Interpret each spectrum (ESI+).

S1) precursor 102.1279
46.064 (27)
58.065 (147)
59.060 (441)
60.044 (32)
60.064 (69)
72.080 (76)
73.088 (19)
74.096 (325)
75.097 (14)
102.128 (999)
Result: Ion formula C6H16N+; adduct and structure open. Estimated probability 0.97. Eluted at 1446 s.
Peak assignments: 102.128 = C6H16N+ precursor | 74.096 = C4H12N+ (loss of C2H4) | 72.080 = C4H10N+ (loss of C2H6) | 58.065 = C3H8N+ (loss of C3H8) | 46.064 = C2H8N+ (loss of C4H8)

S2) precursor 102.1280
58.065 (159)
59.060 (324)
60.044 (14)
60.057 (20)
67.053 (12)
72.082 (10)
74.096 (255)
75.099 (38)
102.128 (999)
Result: Ion formula C6H16N+; adduct and structure open. Class: Organonitrogen compounds. This scan alone may not settle the call. Estimated probability 0.95. Eluted at 1446 s.
Peak assignments: 102.128 = C6H16N+ precursor | 74.096 = C4H12N+ (loss of C2H4) | 58.065 = C3H8N+ (loss of C3H8)

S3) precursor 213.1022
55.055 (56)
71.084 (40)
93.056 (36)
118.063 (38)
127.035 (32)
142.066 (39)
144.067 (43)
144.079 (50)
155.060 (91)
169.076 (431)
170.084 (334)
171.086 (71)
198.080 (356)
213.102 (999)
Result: C13H13N2O+; most likely C13H12N2O as [M+H]+. No structure assigned. This scan alone may not settle the call. Estimated probability 0.86. Eluted at 1446 s.
Peak assignments: 213.102 = C13H13N2O+ precursor | 198.080 = C12H10N2O+• | 170.084 = C11H10N2+• | 169.076 = C11H9N2+ (loss of C2H4O) | 155.060 = C10H7N2+ (loss of C3H6O) | 142.066 = C10H8N+ (loss of C3H5NO) | 55.055 = C4H7+
Chance of each structure for C13H12N2O [M+H]+: Harmine, COc1ccc2c(c1)[nH]c1c(C)nccc12: 39% | 6-Methoxyharman, COc1ccc2[nH]c3c(C)nccc3c2c1: 9% | 7-methoxy-1-methyl-2H-pyrido[3,4-b]indole, COc1ccc2c3cc[nH]c(C)c-3nc2c1: 6% | not listed: 46%

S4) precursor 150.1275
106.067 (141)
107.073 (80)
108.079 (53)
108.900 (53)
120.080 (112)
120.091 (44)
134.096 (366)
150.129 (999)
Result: Ion formula C10H16N+; adduct and structure open. This scan alone may not settle the call. Estimated probability 0.98. Eluted at 1447 s.
Peak assignments: 150.129 = C10H16N+ precursor | 134.096 = C9H12N+ (loss of CH4) | 120.080 = C8H10N+ (loss of C2H6) | 107.073 = C7H9N+•

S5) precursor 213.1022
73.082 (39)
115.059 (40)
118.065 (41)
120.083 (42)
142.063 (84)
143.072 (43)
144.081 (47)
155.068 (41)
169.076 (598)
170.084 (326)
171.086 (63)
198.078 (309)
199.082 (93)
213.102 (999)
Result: [M+H]+ of C13H12N2O; a weak lead is Harmine, COc1ccc2c(c1)[nH]c1c(C)nccc12 or something close to it. This scan alone may not settle the call. Estimated probability 0.59. Eluted at 1448 s.
Peak assignments: 213.102 = C13H13N2O+ precursor | 170.084 = C11H10N2+• | 169.076 = C11H9N2+ (loss of C2H4O) | 144.081 = C10H10N+ (loss of C3H3NO) | 118.065 = C8H8N+ (loss of C5H5NO)
Chance of each structure for C13H12N2O [M+H]+: Harmine, COc1ccc2c(c1)[nH]c1c(C)nccc12: 39% | 6-Methoxyharman, COc1ccc2[nH]c3c(C)nccc3c2c1: 15% | not listed: 46%

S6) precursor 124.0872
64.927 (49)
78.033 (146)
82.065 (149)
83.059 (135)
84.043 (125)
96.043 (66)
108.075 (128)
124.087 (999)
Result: Best ion formula, uncertain: C6H10N3+. Eluted at 1448 s.

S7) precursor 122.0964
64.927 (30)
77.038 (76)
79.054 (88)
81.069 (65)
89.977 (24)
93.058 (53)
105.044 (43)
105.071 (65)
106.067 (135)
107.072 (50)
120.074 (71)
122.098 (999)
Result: Ion formula C8H12N+; adduct and structure open. Class: Benzene and substituted derivatives. Estimated probability 1.00. Eluted at 1448 s.
Peak assignments: 122.098 = C8H12N+ precursor | 105.071 = C8H9+ (loss of NH3) | 93.058 = C6H7N+• | 81.069 = C6H9+ (loss of C2H3N) | 79.054 = C6H7+ (loss of C2H5N) | 77.038 = C6H5+ (loss of C2H7N)

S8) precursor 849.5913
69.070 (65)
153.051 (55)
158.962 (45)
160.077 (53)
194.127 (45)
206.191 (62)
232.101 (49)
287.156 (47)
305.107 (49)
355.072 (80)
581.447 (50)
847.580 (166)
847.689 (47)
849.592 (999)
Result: By mass alone: 69.070 C5H9+. No confident formula. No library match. Eluted at 1448 s.

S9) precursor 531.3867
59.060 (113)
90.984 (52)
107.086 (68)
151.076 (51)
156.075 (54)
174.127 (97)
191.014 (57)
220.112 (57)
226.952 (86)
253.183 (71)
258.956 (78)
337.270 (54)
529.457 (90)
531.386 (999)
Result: By mass alone: 107.086 C8H11+, 59.060 C2H7N2+. No confident formula. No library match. Eluted at 1448 s.

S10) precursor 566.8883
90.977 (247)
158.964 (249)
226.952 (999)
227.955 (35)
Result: Reads as inorganic or metal-containing ion. Estimated probability 0.80. Eluted at 1449 s.

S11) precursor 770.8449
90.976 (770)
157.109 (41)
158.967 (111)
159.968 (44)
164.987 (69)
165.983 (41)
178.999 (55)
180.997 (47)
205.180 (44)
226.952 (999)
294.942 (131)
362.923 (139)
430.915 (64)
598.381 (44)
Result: Probably not a sample metabolite as such: salt cluster ion, C8H15O23P2Na10+. Estimated probability 0.74. Eluted at 1449 s.

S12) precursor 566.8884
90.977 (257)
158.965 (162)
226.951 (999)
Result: Reads as inorganic or metal-containing ion. Estimated probability 0.80. Eluted at 1450 s.

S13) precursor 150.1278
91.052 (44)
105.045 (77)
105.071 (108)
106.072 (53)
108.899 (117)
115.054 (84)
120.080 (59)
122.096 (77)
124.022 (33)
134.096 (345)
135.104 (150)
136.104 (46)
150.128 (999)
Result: Ion formula C10H16N+; adduct and structure open. This scan alone may not settle the call. Eluted at 1450 s.

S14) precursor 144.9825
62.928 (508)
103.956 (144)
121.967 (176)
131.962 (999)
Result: Reads as inorganic or metal-containing ion. Estimated probability 0.80. Eluted at 1450 s.

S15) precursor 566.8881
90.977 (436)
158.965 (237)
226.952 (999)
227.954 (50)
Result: Reads as inorganic or metal-containing ion. Estimated probability 0.80. Eluted at 1451 s.

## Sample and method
Species: Pseudomonas aeruginosa
Mass spectrometer: timsTOF Pro
Method: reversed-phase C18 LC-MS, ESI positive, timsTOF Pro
Strain: isolate Psae1837
Material: bacterial cell pellet
Extract: methanol
Medium: LB medium
Time: grown to OD600 about 2
Dataset: Pseudomonas aeruginosa clinical isolates
